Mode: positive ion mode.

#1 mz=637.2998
83.0488 (4) [C5H7O+]; 147.1165 (16) [C11H15+]; 163.0154 (3) [C5H8O4P+]; 189.1635 (3); 227.0465 (2); 239.0468 (9) [C11H12O4P+]; 260.9919 (2); 295.1095 (4) [C15H20O4P+]; 337.0238 (68) [C11H15O8P2+]; 338.0270 (8); 393.0863 (55) [C15H23O8P2+]; 394.0902 (9); 469.1177 (10) [C21H27O8P2+]; 525.1804 (24) [C25H35O8P2+]; 526.1838 (6); 581.2426 (34) [C29H43O8P2+]; 582.2462 (10); 637.3053 (100) [precursor]
Assignment: Ion formula probably C33H51O8P2+. RT 943 s.
Chance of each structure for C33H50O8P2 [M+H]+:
  CC(C)(C)c1ccc(OP2(=O)OCC3(CO2)COP(=O)(Oc2ccc(C(C)(C)C)cc2C(C)(C)C)OC3)c(C(C)(C)C)c1 0.47
  something else 0.53

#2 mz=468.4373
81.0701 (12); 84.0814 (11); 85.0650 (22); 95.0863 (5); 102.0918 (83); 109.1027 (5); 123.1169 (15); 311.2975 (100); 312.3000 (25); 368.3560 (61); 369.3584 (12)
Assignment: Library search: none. No formula scored well. Fragments with one fitting formula: 123.1169 C9H15+, 85.0650 C5H9O+, 81.0701 C6H9+. RT 903 s.

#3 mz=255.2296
81.0696 (54) [C6H9+]; 83.0854 (76) [C6H11+]; 85.1008 (39) [C6H13+]; 88.0755 (75); 95.0854 (69) [C7H11+]; 97.0650 (52) [C6H9O+]; 97.1014 (42) [C7H13+]; 107.0853 (48) [C8H11+]; 109.1008 (50) [C8H13+]; 123.1167 (42) [C9H15+]; 125.0963 (48) [C8H13O+]; 135.1170 (62) [C10H15+]; 139.1113 (48) [C9H15O+]; 149.1317 (43); 153.1265 (38) [C10H17O+]; 163.1475 (52); 219.2108 (100) [C16H27+]; 237.2236 (56)
Assignment: Likely formula C16H30O2 ([M+H]+, ion C16H31O2+). RT 878 s.
Chance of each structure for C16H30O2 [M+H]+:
  5-hexadecanolide, CCCCCCCCCCCC1CCCC(=O)O1 0.08
  5-Dodecyldihydro-2(3H)-furanone, CCCCCCCCCCCCC1CCC(=O)O1 0.04
  6-isopentyl-9-methyl-5-decenoic acid, CC(C)CCC(=CCCCC(=O)O)CCC(C)C 0.03
  something else 0.85

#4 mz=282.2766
69.0696 (7) [C5H9+]; 81.0690 (8) [C6H9+]; 83.0850 (17) [C6H11+]; 86.0599 (6) [C4H8NO+]; 93.0696 (8) [C7H9+]; 95.0851 (13) [C7H11+]; 97.0640 (9) [C6H9O+]; 97.1006 (17) [C7H13+]; 100.0749 (10) [C5H10NO+]; 109.1005 (7) [C8H13+]; 111.1159 (6) [C8H15+]; 114.0903 (8) [C6H12NO+]; 121.1003 (6) [C9H13+]; 128.1068 (6) [C7H14NO+]; 135.1161 (8) [C10H15+]; 247.2414 (14) [C18H31+]; 265.2520 (23) [C18H33O+]; 282.2784 (100) [precursor]
Assignment: Likely formula C18H35NO ([M+H]+, ion C18H36NO+). Class: Fatty Acyls. RT 900 s.

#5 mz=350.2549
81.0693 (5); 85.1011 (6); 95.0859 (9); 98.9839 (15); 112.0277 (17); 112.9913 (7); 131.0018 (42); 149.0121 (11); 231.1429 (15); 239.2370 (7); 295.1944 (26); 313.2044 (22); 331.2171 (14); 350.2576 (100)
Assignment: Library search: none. No formula scored well. Fragments with one fitting formula: 95.0859 C7H11+, 85.1011 C6H13+, 81.0693 C6H9+. RT 876 s.

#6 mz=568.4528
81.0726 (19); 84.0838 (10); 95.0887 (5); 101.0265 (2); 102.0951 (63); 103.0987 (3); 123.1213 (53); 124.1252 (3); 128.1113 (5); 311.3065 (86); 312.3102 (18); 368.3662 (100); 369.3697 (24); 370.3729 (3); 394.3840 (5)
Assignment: Composition C33H62NO6+; not identified further. This scan alone may not settle the call. Much of the strong signal is not assigned to this ion. RT 914 s.

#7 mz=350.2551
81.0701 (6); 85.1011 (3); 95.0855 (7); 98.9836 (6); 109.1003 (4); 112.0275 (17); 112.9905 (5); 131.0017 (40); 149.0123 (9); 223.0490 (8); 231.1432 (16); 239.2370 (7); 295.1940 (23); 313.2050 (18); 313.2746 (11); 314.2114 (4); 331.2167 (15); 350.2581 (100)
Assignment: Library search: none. No formula scored well. Fragments with one fitting formula: 95.0855 C7H11+, 85.1011 C6H13+, 81.0701 C6H9+. RT 878 s.

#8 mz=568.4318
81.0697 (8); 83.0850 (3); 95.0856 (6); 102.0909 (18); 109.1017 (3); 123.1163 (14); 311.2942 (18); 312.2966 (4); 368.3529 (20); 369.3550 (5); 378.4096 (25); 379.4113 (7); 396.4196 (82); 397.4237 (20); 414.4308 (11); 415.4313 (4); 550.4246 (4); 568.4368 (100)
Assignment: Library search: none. Ranked ion formulas (unconfirmed): C36H58NO4+ (64% of fragment height). Assuming C36H58NO4+: peaks explained: 550.4246 C36H56NO3+, 378.4096 C26H52N+, 311.2942 C20H39O2+, 123.1163 C9H15+, 102.0909 C5H12NO+, 95.0856 C7H11+, 83.0850 C6H11+, 81.0697 C6H9+. RT 932 s.

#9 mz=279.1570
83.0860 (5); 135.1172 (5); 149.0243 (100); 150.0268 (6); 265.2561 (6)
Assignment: Likely formula C16H22O4 ([M+H]+, ion C16H23O4+). RT 903 s.

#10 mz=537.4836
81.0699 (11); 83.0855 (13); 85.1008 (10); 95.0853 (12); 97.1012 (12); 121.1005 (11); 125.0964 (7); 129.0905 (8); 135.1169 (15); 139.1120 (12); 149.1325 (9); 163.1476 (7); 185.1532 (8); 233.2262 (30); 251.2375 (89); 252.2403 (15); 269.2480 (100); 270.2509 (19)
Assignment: Composition C34H65O4+; not identified further. RT 925 s.

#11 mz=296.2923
69.0694 (5) [C5H9+]; 81.0694 (6) [C6H9+]; 83.0851 (15) [C6H11+]; 95.0854 (11) [C7H11+]; 97.0648 (6) [C6H9O+]; 97.1010 (10) [C7H13+]; 100.0752 (6) [C5H10NO+]; 109.1011 (6) [C8H13+]; 111.1168 (5) [C8H15+]; 114.0912 (9) [C6H12NO+]; 121.1009 (5) [C9H13+]; 128.1058 (6) [C7H14NO+]; 135.1163 (7) [C10H15+]; 257.2485 (7); 261.2582 (13); 279.2687 (23); 280.2714 (6); 296.2951 (100) [precursor]
Assignment: Composition C19H38NO+; not identified further. Class: Fatty Acyls. RT 946 s.

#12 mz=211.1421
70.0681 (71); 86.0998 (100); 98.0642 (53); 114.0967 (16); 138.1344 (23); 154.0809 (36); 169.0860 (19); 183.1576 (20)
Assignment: Likely formula C11H18N2O2 ([M+H]+, ion C11H19N2O2+). RT 913 s.

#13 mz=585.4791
70.0647 (29) [C4H8N+]; 83.0853 (3); 113.0710 (3); 114.0543 (4); 115.0860 (100) [C5H11N2O+]; 116.0701 (31) [C5H10NO2+]; 116.0888 (6); 133.0967 (7) [C5H13N2O2+]; 159.0749 (4); 237.2209 (4) [C16H29O+]; 333.2873 (3); 351.2988 (5) [C21H39N2O2+]; 352.2844 (13) [C21H38NO3+]; 353.2883 (2); 369.3094 (4) [C21H41N2O3+]; 585.4823 (93) [precursor]
Assignment: Ion formula probably C33H65N2O6+. Class: Carboxylic acids and derivatives. RT 937 s.

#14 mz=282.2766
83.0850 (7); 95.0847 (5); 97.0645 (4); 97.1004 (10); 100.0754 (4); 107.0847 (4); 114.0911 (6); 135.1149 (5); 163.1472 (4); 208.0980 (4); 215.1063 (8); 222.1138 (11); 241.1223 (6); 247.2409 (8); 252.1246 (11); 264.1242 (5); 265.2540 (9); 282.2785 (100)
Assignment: Likely formula C18H35NO ([M+H]+, ion C18H36NO+). RT 882 s.

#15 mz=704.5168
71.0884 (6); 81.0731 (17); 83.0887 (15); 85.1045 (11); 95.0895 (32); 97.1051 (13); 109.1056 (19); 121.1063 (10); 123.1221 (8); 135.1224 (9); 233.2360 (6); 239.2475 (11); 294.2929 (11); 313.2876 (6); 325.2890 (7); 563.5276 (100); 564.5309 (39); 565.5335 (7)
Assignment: Composition C38H75NO8P+; not identified further. RT 913 s.

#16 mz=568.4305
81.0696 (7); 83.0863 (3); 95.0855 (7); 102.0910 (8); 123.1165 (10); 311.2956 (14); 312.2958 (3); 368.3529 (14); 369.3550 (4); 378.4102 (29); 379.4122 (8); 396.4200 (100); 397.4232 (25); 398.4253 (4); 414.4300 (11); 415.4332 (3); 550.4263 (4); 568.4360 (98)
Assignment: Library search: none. Ranked ion formulas (unconfirmed): C36H58NO4+ (45% of fragment height). Assuming C36H58NO4+: peaks explained: 123.1165 C9H15+, 102.0910 C5H12NO+, 95.0855 C7H11+, 81.0696 C6H9+. RT 933 s.

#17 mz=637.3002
83.0488 (6) [C5H7O+]; 147.1162 (24) [C11H15+]; 161.1320 (3); 163.0152 (5) [C5H8O4P+]; 189.1631 (3); 239.0460 (13) [C11H12O4P+]; 260.9913 (3); 295.1089 (4) [C15H20O4P+]; 337.0229 (88) [C11H15O8P2+]; 338.0268 (10); 393.0855 (62) [C15H23O8P2+]; 394.0884 (10); 469.1172 (11) [C21H27O8P2+]; 525.1796 (25) [C25H35O8P2+]; 526.1828 (6); 581.2417 (31) [C29H43O8P2+]; 582.2450 (9); 637.3040 (100) [precursor]
Assignment: Ion formula probably C33H51O8P2+. RT 940 s.
Chance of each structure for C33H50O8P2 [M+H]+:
  CC(C)(C)c1ccc(OP2(=O)OCC3(CO2)COP(=O)(Oc2ccc(C(C)(C)C)cc2C(C)(C)C)OC3)c(C(C)(C)C)c1 0.47
  something else 0.53

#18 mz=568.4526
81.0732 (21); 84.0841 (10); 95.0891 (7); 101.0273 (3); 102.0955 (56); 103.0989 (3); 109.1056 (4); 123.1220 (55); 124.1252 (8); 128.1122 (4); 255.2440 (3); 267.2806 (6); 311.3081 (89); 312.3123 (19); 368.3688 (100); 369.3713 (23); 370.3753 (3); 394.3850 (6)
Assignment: Composition C33H62NO6+; not identified further. This scan alone may not settle the call. Much of the strong signal is not assigned to this ion. RT 913 s.

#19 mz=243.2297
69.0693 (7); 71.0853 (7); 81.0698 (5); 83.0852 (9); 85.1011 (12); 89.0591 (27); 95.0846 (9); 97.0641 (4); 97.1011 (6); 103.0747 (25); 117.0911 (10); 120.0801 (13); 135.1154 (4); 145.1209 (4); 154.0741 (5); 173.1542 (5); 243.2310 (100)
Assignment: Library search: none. No formula scored well. Fragments with one fitting formula: 103.0747 C5H11O2+, 89.0591 C4H9O2+, 83.0852 C6H11+, 71.0853 C5H11+, 69.0693 C5H9+. Commonly read as 89.0591 (polyethylene glycol unit), though other structures fit. RT 900 s.

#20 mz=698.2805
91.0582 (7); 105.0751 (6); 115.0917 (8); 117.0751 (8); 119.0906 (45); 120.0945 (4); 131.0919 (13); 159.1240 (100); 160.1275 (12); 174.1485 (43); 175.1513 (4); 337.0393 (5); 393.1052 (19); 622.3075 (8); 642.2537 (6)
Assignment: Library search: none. No formula scored well. Fragments with one fitting formula: 174.1485 C9H20NO2+, 159.1240 C6H15N4O+. RT 910 s.

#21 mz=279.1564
69.0693 (13) [C5H9+]; 81.0692 (12) [C6H9+]; 83.0856 (28) [C6H11+]; 93.0698 (12) [C7H9+]; 95.0849 (24) [C7H11+]; 97.0643 (13) [C6H9O+]; 97.1007 (24) [C7H13+]; 100.0751 (12); 109.1005 (12) [C8H13+]; 111.0799 (10) [C7H11O+]; 111.1166 (19) [C8H15+]; 114.0911 (12); 121.1009 (14) [C9H13+]; 128.1068 (12); 135.1159 (15) [C10H15+]; 149.0226 (100) [C8H5O3+]; 247.2414 (40); 265.2520 (42)
Assignment: Likely formula C16H22O4 ([M+H]+, ion C16H23O4+). Class: Benzene and substituted derivatives. RT 888 s.
Chance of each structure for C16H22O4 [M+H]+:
  Dibutyl phthalate, CCCCOC(=O)c1ccccc1C(=O)OCCCC 0.30
  Diisobutyl phthalate, CC(C)COC(=O)c1ccccc1C(=O)OCC(C)C 0.06
  di-sec-butyl phthalate, CCC(C)OC(=O)c1ccccc1C(=O)OC(C)CC 0.03
  something else 0.61

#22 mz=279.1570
69.0698 (7) [C5H9+]; 83.0847 (15) [C6H11+]; 85.1009 (5) [C6H13+]; 93.0688 (6) [C7H9+]; 95.0852 (7) [C7H11+]; 97.1013 (13) [C7H13+]; 100.0756 (8); 109.1010 (6) [C8H13+]; 111.1170 (10) [C8H15+]; 114.0906 (9); 121.0279 (6) [C7H5O2+]; 121.0996 (7); 123.1160 (5) [C9H15+]; 135.1167 (13) [C10H15+]; 149.0229 (100) [C8H5O3+]; 150.0260 (9); 247.2427 (22); 265.2517 (26)
Assignment: [M+H]+ of C16H22O4; a weak lead is Dibutyl phthalate, CCCCOC(=O)c1ccccc1C(=O)OCCCC or something close to it. Class: Benzene and substituted derivatives. RT 885 s.
Chance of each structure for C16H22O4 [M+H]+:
  Dibutyl phthalate, CCCCOC(=O)c1ccccc1C(=O)OCCCC 0.23
  Diisobutyl phthalate, CC(C)COC(=O)c1ccccc1C(=O)OCC(C)C 0.05
  2-O-butan-2-yl 1-O-butyl benzene-1,2-dicarboxylate, CCCCOC(=O)c1ccccc1C(=O)OC(C)CC 0.04
  Octyl hydrogen phthalate, CCCCCCCCOC(=O)c1ccccc1C(=O)O 0.03
  something else 0.65

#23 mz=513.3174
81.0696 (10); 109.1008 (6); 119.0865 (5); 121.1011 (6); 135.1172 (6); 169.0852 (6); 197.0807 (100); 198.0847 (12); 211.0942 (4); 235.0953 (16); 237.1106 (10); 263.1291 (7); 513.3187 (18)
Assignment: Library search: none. No formula scored well. Fragments with one fitting formula: 121.1011 C9H13+, 109.1008 C8H13+, 81.0696 C6H9+. RT 894 s.

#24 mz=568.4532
81.0695 (11) [C6H9+]; 84.0813 (5) [C5H10N+]; 95.0850 (6) [C7H11+]; 102.0912 (33) [C5H12NO+]; 123.1169 (33) [C9H15+]; 124.1193 (2); 128.1070 (3) [C7H14NO+]; 311.2948 (50) [C20H39O2+]; 312.2973 (10); 368.3529 (62); 369.3565 (12); 378.4093 (12) [C26H52N+]; 379.4134 (3); 394.3679 (4) [C25H48NO2+]; 396.4205 (30) [C26H54NO+]; 397.4246 (11); 414.4279 (5); 568.4539 (100) [precursor]
Assignment: Likely formula C33H61NO6 ([M+H]+, ion C33H62NO6+). Class: Fatty Acyls. RT 930 s.
Chance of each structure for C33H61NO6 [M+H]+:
  CCCCCCCCCCCCCCCCCC(=O)OCCN1C(C)(C)CC(OC(=O)CCC(=O)O)CC1(C)C (in silico) 0.22
  something else 0.78

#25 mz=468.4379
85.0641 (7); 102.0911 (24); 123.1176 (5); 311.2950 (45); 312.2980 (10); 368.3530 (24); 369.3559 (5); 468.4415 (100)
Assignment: Composition C29H58NO3+; not identified further. RT 902 s.

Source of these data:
Sample origin: Burkholderia
MS platform: impact
Preparation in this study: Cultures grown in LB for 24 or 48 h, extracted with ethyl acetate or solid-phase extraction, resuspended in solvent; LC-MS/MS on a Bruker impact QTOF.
Genotype: hmgA variant
Medium: LB
Strain: Burkholderia cenocepacia J2315 hmgA variant
Extract: ethyl acetate
Time: 48 h
Study: Burkholderia trimethoprim LB
Accession: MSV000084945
